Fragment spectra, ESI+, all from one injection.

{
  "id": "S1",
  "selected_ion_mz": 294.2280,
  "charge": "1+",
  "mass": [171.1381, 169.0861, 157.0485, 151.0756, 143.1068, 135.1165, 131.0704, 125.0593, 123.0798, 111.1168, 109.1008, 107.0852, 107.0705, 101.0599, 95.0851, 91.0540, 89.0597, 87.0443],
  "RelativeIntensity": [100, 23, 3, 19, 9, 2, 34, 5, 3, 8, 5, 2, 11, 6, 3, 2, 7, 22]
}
Fragments with one fitting formula: 107.0705 C4H11O3+, 89.0597 C4H9O2+, 87.0443 C4H7O2+. Ranked ion formulas (unconfirmed): C14H32NO5+, score 0.28. It comes off at 535 s.

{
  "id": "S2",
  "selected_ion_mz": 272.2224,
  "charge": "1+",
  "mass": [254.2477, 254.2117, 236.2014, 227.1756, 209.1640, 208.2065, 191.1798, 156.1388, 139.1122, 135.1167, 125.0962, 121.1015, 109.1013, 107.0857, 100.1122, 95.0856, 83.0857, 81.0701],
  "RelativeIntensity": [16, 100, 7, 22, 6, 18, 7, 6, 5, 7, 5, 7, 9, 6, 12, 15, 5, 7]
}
Losses from the precursor: H2O to 254.2117, CH2O2 + H2O to 208.2065. Tentatively Gly-C13:0, CCCCCCCCCCCCC(=O)NCC(=O)O or a related isomer (C15H29NO3, [M+H]+). (p = 0.52). It comes off at 536 s.

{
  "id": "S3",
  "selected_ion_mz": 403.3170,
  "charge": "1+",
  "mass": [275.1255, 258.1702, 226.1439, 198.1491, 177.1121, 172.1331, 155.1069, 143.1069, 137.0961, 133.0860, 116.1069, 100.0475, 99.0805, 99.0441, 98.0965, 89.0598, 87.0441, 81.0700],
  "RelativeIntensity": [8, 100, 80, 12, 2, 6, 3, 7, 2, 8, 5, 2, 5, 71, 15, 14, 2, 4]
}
Fragments with one fitting formula: 143.1069 C8H15O2+, 133.0860 C6H13O3+, 99.0441 C5H7O2+, 98.0965 C6H12N+, 89.0598 C4H9O2+. Ranked ion formulas (unconfirmed): C21H43N2O5+, score 0.26. It comes off at 512 s.

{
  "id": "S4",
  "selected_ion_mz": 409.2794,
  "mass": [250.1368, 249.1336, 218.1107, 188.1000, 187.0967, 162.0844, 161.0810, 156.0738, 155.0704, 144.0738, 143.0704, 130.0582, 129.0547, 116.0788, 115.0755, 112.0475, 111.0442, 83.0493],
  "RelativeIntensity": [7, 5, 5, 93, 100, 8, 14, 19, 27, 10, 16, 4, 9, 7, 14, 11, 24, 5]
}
Tentative composition C20H41O8+. Another ion of the same compound would help confirm this. (p = 0.71). It comes off at 518 s.

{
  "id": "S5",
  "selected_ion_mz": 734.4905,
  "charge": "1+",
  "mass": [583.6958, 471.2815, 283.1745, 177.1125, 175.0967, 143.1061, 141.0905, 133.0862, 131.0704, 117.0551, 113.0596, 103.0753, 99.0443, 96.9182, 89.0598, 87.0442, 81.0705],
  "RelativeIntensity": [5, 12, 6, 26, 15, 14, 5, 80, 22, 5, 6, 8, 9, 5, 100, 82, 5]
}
Tentative composition C34H72NO15+. The call may need more than this one scan. (p = 0.61). It comes off at 539 s.
Structure candidates for C34H68O15 [M+NH4]+, most likely first: CCCCCCCCOCCOCCOCCOCCOCCOCCOCCOCCOCCOCCOCCOCCOCC(=O)O: 0.33 | none of these: 0.67

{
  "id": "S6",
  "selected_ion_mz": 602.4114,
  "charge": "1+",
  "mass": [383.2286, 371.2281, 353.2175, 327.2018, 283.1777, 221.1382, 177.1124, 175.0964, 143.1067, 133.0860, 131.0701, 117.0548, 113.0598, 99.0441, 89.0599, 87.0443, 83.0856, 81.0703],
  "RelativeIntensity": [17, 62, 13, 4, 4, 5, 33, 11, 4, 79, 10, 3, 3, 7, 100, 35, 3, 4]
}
Tentative composition C28H60NO12+. (p = 0.81). It comes off at 529 s.

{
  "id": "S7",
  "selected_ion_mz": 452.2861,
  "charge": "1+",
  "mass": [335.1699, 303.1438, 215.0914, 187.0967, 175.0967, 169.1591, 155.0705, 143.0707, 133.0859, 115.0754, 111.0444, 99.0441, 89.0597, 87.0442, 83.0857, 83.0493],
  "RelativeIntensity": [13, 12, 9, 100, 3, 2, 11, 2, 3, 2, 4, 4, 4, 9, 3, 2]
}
Tentative composition C21H42NO9+. (p = 0.54). It comes off at 537 s.

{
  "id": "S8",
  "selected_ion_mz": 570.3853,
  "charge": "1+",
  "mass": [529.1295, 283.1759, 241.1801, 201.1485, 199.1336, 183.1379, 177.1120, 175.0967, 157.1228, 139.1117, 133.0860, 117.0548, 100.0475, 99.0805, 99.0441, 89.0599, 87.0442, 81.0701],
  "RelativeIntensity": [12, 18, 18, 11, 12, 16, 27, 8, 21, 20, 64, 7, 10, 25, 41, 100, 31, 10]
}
Likely formula C27H52O11 ([M+NH4]+, ion C27H56NO11+). (p = 0.85). It comes off at 517 s.

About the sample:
Source given for the study: environmental samples
Mass spectrometer: Q Exactive
Study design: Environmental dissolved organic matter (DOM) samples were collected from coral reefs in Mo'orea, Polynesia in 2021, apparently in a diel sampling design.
Setting: coral reef
Material: reef water dissolved organic matter
Project: Moorea2021 Diel PearlJam Recharge
Accession: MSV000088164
